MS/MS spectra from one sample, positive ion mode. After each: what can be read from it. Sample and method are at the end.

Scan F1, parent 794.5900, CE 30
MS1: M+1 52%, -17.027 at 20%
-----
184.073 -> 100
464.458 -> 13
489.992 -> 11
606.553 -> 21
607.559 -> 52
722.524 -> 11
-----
Ion formula C42H85NO10P+; adduct and structure open. Class: Glycerophospholipids. This scan alone may not settle the call. Elutes at 789 s.
Fragment ions: 722.524 C42H75O7P+• | 184.073 C5H15NO4P+

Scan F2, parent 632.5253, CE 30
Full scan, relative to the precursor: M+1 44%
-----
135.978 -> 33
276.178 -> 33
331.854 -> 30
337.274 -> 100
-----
Ion formula probably C39H70NO5+. Elutes at 794 s.

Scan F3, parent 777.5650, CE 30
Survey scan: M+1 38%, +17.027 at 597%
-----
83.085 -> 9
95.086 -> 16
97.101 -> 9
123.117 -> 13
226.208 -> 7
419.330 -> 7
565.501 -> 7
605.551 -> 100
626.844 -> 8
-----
Ion C42H82O10P+, likely [M+H]+ of C42H81O10P; structure open. Class: Glycerophospholipids. This scan alone may not settle the call. Elutes at 794 s.
Fragment ions: 605.551 C39H73O4+ | 419.330 C30H43O+ | 123.117 C9H15+ | 97.101 C7H13+ | 95.086 C7H11+ | 83.085 C6H11+

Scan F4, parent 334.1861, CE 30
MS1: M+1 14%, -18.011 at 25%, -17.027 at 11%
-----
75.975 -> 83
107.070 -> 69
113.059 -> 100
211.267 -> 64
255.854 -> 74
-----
Ion formula C15H28NO7+; adduct and structure open. This scan alone may not settle the call. Much of the strong signal is not assigned to this ion. Elutes at 794 s.

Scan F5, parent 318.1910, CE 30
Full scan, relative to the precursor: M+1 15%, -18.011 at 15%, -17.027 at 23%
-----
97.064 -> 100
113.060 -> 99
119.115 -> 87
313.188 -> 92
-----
Ion formula probably C15H28NO6+. Elutes at 792 s.
Fragment ions: 113.060 C6H9O2+ | 97.064 C6H9O+

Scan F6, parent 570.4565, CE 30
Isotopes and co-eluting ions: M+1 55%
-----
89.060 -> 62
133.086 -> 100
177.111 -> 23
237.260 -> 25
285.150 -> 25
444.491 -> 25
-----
Ion C29H64NO9+, likely [M+NH4]+ of C29H60O9; structure open. Elutes at 794 s.
Fragment ions: 177.111 C8H17O4+ | 133.086 C6H13O3+ | 89.060 C4H9O2+
Possible structures for C29H60O9 [M+NH4]+ (probability): 0.28 CCCCCCCCCCCCCOCCOCCOCCOCCOCCOCCOCCOCCO | 0.03 CC(C)CCCCCCCCCCOCCOCCOCCOCCOCCOCCOCCOCCO | 0.69 other

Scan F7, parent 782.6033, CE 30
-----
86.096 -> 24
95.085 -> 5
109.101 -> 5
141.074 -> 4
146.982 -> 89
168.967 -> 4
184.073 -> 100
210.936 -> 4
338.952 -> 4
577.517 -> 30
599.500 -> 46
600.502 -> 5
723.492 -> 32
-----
Fragments with one fitting formula: 95.085 C7H11+, 86.096 C5H12N+. The spectrum may be mixed. Elutes at 792 s.

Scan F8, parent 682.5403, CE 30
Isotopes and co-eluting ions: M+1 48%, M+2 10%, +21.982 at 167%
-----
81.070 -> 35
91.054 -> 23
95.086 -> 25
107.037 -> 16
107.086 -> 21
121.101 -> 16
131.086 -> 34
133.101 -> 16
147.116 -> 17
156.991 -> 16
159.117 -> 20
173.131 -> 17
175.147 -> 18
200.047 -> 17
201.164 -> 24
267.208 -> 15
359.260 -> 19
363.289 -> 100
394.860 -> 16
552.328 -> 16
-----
Ion formula probably C43H72NO5+. Elutes at 792 s.
Fragment ions: 363.289 C23H39O3+ | 359.260 C26H33N+• | 201.164 C15H21+ | 175.147 C13H19+ | 173.131 C13H17+ | 159.117 C12H15+ | 147.116 C11H15+ | 133.101 C10H13+ | 131.086 C10H11+ | 121.101 C9H13+ | 107.086 C8H11+ | 95.086 C7H11+ | 91.054 C7H7+ | 81.070 C6H9+

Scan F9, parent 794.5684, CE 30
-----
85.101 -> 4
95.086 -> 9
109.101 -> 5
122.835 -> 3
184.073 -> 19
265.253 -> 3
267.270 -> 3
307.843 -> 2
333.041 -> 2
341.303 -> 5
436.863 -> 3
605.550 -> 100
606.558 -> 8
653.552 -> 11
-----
Ion formula probably C43H82NNaO8P+. Another ion of the same compound would help confirm this. The spectrum may be mixed. Elutes at 794 s.
Fragment ions: 605.550 C39H73O4+ | 109.101 C8H13+ | 95.086 C7H11+

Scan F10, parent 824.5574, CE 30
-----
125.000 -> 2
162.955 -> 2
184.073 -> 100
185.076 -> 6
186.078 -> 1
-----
Likely the lipid PC 36:2 (C44H84NO8P, [M+K]+). Another ion of the same compound would help confirm this. The spectrum may be mixed. Elutes at 791 s.

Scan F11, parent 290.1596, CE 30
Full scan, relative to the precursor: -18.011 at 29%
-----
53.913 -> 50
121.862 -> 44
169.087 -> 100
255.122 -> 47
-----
Ion formula C13H24NO6+; adduct and structure open. This scan alone may not settle the call. Elutes at 792 s.
Fragment ions: 255.122 C13H19O5+ (loss of H2O + NH3) | 169.087 C9H13O3+
Possible structures for C13H23NO6 [M+H]+ (probability): 0.20 diethyl 2-[(2S)-4-methyl-1-nitropentan-2-yl]propanedioate, CCOC(=O)C(C(=O)OCC)C(CC(C)C)C[N+](=O)[O-] | 0.80 other

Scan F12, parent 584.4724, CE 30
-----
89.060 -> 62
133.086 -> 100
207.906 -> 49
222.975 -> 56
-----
Ion C30H66NO9+, likely [M+NH4]+ of C30H62O9; structure open. Elutes at 793 s.
Fragment ions: 133.086 C6H13O3+ | 89.060 C4H9O2+
Possible structures for C30H62O9 [M+NH4]+ (probability): 0.29 CCCCCCCCCCCCCCOCCOCCOCCOCCOCCOCCOCCOCCO | 0.71 other

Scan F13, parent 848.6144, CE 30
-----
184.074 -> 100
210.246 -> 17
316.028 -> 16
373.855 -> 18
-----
Ion formula probably C49H87NO8P+. Class: Glycerophospholipids. This scan alone may not settle the call. Elutes at 790 s.
Fragment ions: 184.074 C5H15NO4P+

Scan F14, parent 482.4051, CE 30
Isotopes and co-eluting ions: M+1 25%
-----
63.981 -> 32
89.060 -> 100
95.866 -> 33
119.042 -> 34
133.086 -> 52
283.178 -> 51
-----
Ion C25H56NO7+, likely [M+NH4]+ of C25H52O7; structure open. Class: Organooxygen compounds. This scan alone may not settle the call. Elutes at 792 s.
Possible structures for C25H52O7 [M+NH4]+ (probability): 0.25 CCCCCCCCCCCCCOCCOCCOCCOCCOCCOCCO | 0.05 CCCCCCCCCCCC(C)OCCOCCOCCOCCOCCOCCO (in silico) | 0.70 other

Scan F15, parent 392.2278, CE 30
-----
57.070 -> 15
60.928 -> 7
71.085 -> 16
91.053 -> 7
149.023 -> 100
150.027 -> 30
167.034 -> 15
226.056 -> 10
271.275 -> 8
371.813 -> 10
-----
Ion formula probably C18H34NO8+. This spectrum alone may not be enough to confirm it. The spectrum may be mixed. Elutes at 794 s.
Fragment ions: 226.056 C6H12NO8+ | 167.034 C8H7O4+ | 149.023 C8H5O3+ | 91.053 C7H7+ | 71.085 C5H11+ | 57.070 C4H9+

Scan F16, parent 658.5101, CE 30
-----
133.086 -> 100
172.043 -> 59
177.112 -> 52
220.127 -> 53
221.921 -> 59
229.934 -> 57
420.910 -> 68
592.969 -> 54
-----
Ion formula probably C33H72NO11+. Much of the strong signal is not assigned to this ion. Elutes at 791 s.

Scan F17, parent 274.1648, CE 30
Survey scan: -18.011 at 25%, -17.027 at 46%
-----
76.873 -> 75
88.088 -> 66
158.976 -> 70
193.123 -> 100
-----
Ion formula probably C13H24NO5+. This scan alone may not settle the call. Elutes at 789 s.
Fragment ions: 193.123 C12H17O2+ (loss of CH7NO3)

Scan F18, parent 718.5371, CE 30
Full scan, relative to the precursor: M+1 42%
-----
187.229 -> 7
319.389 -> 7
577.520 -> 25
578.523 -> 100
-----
Ion formula C39H77NO8P+; adduct and structure open. This scan alone may not settle the call. Elutes at 790 s.

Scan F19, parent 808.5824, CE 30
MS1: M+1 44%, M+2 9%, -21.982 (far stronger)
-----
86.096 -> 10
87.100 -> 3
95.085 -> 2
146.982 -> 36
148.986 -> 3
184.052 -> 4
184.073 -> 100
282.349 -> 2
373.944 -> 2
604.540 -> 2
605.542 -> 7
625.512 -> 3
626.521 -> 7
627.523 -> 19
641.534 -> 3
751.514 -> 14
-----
Ion formula probably C44H84NNaO8P+. Class: Glycerophospholipids. This scan alone may not settle the call. Elutes at 789 s.
Fragment ions: 146.982 C2H5NaO4P+ | 86.096 C5H12N+

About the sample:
Source: Caenorhabditis elegans
MS platform: Thermo Orbitrap ID-X Tribrid
Sample: time: day 1 adult; method: positive mode lipidomics, C18; material: whole worms (day 1 adults); genotype: wild type; medium: NGM plates with OP50, 51 mM NaCl; sample source: C.Elegans tissue
Title: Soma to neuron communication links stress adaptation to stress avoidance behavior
